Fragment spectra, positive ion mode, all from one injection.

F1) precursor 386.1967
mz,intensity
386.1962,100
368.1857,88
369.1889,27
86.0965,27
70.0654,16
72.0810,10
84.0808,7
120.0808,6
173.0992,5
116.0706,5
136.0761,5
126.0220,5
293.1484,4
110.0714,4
Neutral losses: H2O to 368.1857. Fragments with one fitting formula: 120.0808 C8H10N+, 116.0706 C5H10NO2+, 86.0965 C5H12N+, 84.0808 C5H10N+, 72.0810 C4H10N+, 70.0654 C4H8N+. Commonly read as 86.0965 (leucine or isoleucine immonium), 70.0654 (proline immonium), though other structures fit. It comes off at 2.6 min.

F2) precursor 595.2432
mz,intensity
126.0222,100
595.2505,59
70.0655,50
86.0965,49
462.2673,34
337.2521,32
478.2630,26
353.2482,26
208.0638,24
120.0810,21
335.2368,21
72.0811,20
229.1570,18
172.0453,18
Fragments with one fitting formula: 120.0810 C8H10N+, 86.0965 C5H12N+, 72.0811 C4H10N+, 70.0655 C4H8N+. Commonly read as 120.0810 (phenylalanine immonium), 86.0965 (leucine or isoleucine immonium), 70.0655 (proline immonium), though other structures fit. It comes off at 2.9 min.

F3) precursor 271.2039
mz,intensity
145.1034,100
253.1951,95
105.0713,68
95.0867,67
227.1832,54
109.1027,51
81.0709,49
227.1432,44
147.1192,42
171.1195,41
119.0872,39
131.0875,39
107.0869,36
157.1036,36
Fragments with one fitting formula: 95.0867 C7H11+, 81.0709 C6H9+. It comes off at 3.2 min.

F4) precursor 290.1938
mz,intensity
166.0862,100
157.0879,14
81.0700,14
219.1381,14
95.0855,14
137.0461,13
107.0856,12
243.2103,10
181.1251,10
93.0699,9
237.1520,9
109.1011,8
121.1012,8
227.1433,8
C14H28NO5+; most likely C14H24O5 as [M+NH4]+. No structure assigned. Much of the strong signal is not assigned to this ion. It comes off at 3.6 min.

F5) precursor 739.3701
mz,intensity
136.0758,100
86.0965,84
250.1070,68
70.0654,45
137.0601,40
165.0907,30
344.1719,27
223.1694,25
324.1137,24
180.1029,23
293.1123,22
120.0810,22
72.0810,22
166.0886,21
Fragments with one fitting formula: 120.0810 C8H10N+, 86.0965 C5H12N+, 72.0810 C4H10N+, 70.0654 C4H8N+. Commonly read as 120.0810 (phenylalanine immonium), 86.0965 (leucine or isoleucine immonium), 70.0654 (proline immonium), though other structures fit. Candidate ion formulas, none certain: C43H55N4O3S2+, score 0.16. It comes off at 3.6 min.

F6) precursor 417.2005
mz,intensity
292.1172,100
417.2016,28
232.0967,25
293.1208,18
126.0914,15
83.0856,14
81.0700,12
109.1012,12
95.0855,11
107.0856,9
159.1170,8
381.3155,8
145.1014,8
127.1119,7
Fragments with one fitting formula: 159.1170 C12H15+, 145.1014 C11H13+, 109.1012 C8H13+, 107.0856 C8H11+, 95.0855 C7H11+, 83.0856 C6H11+, 81.0700 C6H9+. It comes off at 3.8 min.

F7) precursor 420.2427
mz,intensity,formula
126.0221,100,C2H8NO3S+
339.2318,46,
95.0855,43,C7H11+
121.1013,35,C9H13+
357.2426,29,
277.2153,29,C18H29O2+
81.0700,24,C6H9+
135.1171,24,C10H15+
93.0699,21,C7H9+
384.2205,21,C20H34NO4S+ (loss of 2 H2O)
107.0856,20,C8H11+
402.2300,20,C20H36NO5S+ (loss of H2O)
109.1012,18,C8H13+
67.0546,18,C5H7+
C20H38NO6S+; most likely C20H37NO6S as [M+H]+. No structure assigned. A better scan would help confirm this. Confidence 0.72. It comes off at 4.5 min.

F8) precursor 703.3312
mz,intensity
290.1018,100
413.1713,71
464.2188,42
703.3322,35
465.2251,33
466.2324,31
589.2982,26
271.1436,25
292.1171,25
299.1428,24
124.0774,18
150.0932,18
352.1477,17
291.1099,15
Candidate ion formulas, none certain: C39H45F2N4O6+, score 0.84. If right, neutral C39H44F2N4O6, [M+H]+. Under C39H45F2N4O6+: main product ions: 292.1171 C15H18NO5+, 150.0932 C6H13FNO2+, 124.0774 C4H11FNO2+. It comes off at 4.5 min.

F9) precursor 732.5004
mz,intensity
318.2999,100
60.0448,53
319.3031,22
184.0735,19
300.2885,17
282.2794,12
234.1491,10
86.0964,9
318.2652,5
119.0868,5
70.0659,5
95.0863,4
Fragments with one fitting formula: 86.0964 C5H12N+, 60.0448 C2H6NO+. It comes off at 4.9 min.

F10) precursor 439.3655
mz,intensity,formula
155.0105,100,
439.3662,50,C24H47N4O3+ (precursor)
98.9842,45,
89.0597,33,
95.0855,32,C7H11+
179.0704,31,C10H11O3+
299.2573,31,C18H35O3+
81.0701,30,C6H9+
149.0963,26,C10H13O+
70.0655,25,C4H8N+
109.1013,24,C8H13+
69.0702,24,C5H9+
71.0858,22,C5H11+
57.0704,21,C4H9+
Tentative composition C24H47N4O3+. Likely class: Carboxylic acids and derivatives. Confidence 0.89. It comes off at 5.2 min.

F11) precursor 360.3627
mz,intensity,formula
360.3625,100,C25H46N+ (precursor)
91.0542,54,C7H7+
268.2994,25,C18H38N+ (loss of C7H8)
58.0656,20,C3H8N+
95.0855,7,C7H11+
269.3030,7,
81.0700,5,C6H9+
109.1013,5,C8H13+
92.0575,4,
135.1169,4,C10H15+
121.1014,4,C9H13+
149.1325,3,C11H17+
93.0699,3,C7H9+
107.0855,3,C8H11+
Likely Cetalkonium, CCCCCCCCCCCCCCCC[N+](C)(C)Cc1ccccc1 or a close isomer (C25H46N, [M]+). Likely class: Benzene and substituted derivatives. Confidence 0.89. It comes off at 5.5 min.
Ranked candidates for C25H46N [M]+: Cetalkonium, CCCCCCCCCCCCCCCC[N+](C)(C)Cc1ccccc1: 0.89; not listed: 0.11

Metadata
Sample origin: Mus musculus
MS platform: Q-Exactive
Preparation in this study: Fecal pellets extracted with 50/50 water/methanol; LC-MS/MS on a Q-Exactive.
Material: feces
Medium: high-fat diet
Dose: 8 weeks
Latitude and longitude as deposited: 32.84 N, 117.26 W
Extract: 50/50 water/methanol
Treatment: room air control
Time: collection 10
Setting: On counter
Genotype: LDLR knockout
Cage: 4
Study: Mouse Fecal Metabolites
